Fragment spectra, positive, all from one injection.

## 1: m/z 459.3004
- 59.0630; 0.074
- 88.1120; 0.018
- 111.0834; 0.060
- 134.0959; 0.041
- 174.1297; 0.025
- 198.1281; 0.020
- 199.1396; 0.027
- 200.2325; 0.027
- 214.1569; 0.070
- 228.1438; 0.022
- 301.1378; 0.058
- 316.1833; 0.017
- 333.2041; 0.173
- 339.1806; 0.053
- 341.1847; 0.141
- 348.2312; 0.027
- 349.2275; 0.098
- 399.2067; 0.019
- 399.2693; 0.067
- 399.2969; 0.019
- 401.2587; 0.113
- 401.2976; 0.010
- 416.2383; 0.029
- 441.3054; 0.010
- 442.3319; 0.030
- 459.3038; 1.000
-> Small ions: 134.0959 C9H12N+, 88.1120 C5H14N+. tR 81 s.

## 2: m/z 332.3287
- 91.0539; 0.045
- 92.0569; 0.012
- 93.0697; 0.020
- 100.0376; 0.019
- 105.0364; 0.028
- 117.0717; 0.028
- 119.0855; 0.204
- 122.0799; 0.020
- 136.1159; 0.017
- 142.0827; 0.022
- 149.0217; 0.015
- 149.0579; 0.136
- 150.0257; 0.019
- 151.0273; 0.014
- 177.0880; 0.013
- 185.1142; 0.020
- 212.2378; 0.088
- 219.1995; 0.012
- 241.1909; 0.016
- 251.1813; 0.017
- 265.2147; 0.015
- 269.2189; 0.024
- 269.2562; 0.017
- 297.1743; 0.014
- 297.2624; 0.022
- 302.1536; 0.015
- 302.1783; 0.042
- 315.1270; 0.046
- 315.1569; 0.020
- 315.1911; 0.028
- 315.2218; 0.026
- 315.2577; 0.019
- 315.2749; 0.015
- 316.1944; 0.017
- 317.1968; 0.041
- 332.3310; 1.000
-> Best ion formula, uncertain: C23H42N+. This scan alone may not settle the call. tR 88 s.

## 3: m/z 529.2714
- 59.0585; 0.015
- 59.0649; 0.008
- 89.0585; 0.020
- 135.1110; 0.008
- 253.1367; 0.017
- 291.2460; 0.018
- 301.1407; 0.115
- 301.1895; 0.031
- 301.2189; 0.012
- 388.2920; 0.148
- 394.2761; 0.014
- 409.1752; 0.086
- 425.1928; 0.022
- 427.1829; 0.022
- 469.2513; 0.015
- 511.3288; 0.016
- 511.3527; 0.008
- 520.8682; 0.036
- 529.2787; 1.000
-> Precursor loses C2H4O2 to 469.2513. Small ions: 89.0585 C4H9O2+. tR 89 s.

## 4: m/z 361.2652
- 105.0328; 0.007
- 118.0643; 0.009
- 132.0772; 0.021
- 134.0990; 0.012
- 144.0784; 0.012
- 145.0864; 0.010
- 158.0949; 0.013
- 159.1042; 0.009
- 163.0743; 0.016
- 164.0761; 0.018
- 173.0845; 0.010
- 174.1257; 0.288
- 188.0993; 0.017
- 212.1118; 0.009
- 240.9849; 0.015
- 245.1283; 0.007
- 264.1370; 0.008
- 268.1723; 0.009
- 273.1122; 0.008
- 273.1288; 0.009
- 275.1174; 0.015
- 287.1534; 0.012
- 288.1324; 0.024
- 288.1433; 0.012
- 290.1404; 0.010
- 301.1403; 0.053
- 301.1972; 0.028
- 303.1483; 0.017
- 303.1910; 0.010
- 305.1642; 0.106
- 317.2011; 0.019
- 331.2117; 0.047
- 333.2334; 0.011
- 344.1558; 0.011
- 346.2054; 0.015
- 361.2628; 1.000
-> Best ion formula, uncertain: C25H33N2+. tR 93 s.

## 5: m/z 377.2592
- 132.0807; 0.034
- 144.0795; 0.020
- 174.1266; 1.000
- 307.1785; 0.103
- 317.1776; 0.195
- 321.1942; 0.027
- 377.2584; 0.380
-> Peaks explained: 307.1785 C20H23N2O+, 174.1266 C12H16N+. Best ion formula, uncertain: C25H33N2O+. tR 93 s.

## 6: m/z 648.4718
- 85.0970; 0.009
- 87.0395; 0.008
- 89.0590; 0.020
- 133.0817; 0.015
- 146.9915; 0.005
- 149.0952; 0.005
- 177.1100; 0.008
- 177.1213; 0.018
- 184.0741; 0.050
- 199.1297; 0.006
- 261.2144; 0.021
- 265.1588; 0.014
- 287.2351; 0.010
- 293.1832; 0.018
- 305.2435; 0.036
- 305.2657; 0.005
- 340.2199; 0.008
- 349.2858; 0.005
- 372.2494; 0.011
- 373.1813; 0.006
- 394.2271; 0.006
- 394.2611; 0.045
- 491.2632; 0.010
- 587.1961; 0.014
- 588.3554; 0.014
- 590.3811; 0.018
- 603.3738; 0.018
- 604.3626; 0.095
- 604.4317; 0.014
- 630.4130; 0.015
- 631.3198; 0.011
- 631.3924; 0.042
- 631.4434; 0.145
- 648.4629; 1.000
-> Precursor loses NH3 to 631.4434. Small ions: 89.0590 C4H9O2+. tR 95 s.

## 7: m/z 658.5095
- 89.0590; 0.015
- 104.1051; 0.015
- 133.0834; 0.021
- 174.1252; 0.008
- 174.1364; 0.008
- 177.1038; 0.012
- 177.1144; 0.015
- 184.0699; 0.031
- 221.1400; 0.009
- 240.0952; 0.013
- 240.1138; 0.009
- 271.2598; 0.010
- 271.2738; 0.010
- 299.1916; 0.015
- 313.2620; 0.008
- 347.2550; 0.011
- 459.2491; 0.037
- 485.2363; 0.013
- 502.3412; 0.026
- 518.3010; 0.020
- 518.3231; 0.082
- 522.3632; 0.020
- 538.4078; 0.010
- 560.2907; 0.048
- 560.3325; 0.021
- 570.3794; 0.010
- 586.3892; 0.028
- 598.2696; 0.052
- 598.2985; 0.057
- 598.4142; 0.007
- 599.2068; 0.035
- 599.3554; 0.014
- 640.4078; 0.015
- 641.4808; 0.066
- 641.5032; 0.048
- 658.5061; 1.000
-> Precursor loses NH3 to 641.4808. Small ions: 89.0590 C4H9O2+. tR 95 s.

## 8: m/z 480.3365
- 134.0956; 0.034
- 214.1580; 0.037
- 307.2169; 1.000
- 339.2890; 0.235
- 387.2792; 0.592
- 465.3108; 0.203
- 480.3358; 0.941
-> Formula candidates: C33H42N3+, score 0.12. tR 97 s.

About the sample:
Sample origin: Aedes albopictus
Study design: Aedes albopictus were reared under short-day (diapause-inducing) or long-day (diapause-averting) photoperiod. Eggs were snap-frozen 11 days after oviposition. The study compares metabolomic and lipidomic profiles of diapausing and non-diapausing eggs.
Time: 11 days post-oviposition
Material: eggs
Method: QTOF positive mode
Treatment: long day photoperiod (16h light:8h dark), non-diapause
Data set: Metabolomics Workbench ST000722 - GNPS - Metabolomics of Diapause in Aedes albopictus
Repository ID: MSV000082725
